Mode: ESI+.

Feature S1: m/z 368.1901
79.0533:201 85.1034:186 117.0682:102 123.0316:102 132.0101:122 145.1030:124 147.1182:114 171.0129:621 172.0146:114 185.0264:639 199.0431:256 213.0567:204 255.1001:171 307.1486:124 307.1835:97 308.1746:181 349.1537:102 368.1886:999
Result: Composition C19H30NO4S+; not identified further. This scan alone may not settle the call. RT 4.4 min.

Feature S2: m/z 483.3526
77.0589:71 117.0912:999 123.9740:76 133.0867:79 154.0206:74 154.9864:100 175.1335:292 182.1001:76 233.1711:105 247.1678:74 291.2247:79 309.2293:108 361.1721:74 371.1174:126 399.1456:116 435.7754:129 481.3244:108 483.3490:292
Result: [M+H]+ of C24H50O9; best candidate, uncertain: PPG (8), CC(O)COC(C)COC(C)COC(C)COC(C)COC(C)COC(C)COC(C)CO. Class: Organooxygen compounds. Confidence 0.54. RT 4.4 min.
Candidates for C24H50O9 [M+H]+, with the chance of each: PPG (8), CC(O)COC(C)COC(C)COC(C)COC(C)COC(C)COC(C)COC(C)CO, p=54%; something else, p=46%
Peak formulas, by exact mass: 77.0589 C3H9O2+; 117.0912 C6H13O2+; 175.1335 C9H19O3+; 483.3490 C24H51O9+ (precursor)

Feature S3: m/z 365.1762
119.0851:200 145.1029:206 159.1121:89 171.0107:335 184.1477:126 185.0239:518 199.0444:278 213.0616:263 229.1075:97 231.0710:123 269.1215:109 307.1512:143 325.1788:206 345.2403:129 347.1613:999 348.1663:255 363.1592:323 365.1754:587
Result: Small ions: 159.1121 C7H15N2O2+, 119.0851 C9H11+. Formula: undetermined. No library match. RT 4.4 min.

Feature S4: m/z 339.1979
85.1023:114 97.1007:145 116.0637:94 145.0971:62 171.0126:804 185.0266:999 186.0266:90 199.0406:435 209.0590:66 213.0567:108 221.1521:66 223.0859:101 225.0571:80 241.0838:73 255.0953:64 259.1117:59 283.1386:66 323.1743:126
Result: Small ions: 97.1007 C7H13+. Formula: undetermined. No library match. RT 4.5 min.

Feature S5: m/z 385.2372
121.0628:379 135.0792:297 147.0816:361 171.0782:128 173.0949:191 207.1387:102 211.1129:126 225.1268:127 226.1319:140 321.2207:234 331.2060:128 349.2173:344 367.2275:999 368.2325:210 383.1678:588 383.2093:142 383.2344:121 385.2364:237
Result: Composition C24H33O4+; not identified further. This scan alone may not settle the call. RT 4.6 min.

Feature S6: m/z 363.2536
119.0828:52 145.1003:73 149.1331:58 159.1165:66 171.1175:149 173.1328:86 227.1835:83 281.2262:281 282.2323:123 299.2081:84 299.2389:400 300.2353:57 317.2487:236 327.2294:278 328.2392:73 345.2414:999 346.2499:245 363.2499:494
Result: Composition C22H35O4+; not identified further. This scan alone may not settle the call. Confidence 0.98. RT 4.6 min.
Peak formulas, by exact mass: 145.1003 C11H13+; 149.1331 C11H17+; 159.1165 C12H15+; 171.1175 C13H15+; 173.1328 C13H17+; 281.2262 C21H29+ (loss of CH6O4); 345.2414 C22H33O3+ (loss of H2O); 346.2499 C22H34O3+•; 363.2499 C22H35O4+ (precursor)

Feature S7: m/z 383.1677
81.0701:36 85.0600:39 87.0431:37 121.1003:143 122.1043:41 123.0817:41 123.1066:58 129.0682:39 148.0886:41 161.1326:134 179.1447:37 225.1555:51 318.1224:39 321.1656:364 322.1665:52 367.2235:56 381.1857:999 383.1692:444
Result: Tentative composition C17H28NaO8+. This scan alone may not settle the call. RT 4.6 min.

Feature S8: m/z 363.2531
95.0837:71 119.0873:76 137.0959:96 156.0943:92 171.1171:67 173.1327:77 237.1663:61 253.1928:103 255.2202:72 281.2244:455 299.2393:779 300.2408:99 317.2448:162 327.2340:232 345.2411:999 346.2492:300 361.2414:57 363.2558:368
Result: Composition C22H35O4+; not identified further. This scan alone may not settle the call. RT 4.6 min.

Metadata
Organism: Homo sapiens
Mass spectrometer: maXis
Study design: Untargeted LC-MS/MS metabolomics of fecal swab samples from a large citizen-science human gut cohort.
Material: feces
Clinical group: unhealthy (not otherwise specified)
Extract: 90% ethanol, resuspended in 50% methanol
Title: AmericanGut3K dataset
Tags: Fecal
Accession: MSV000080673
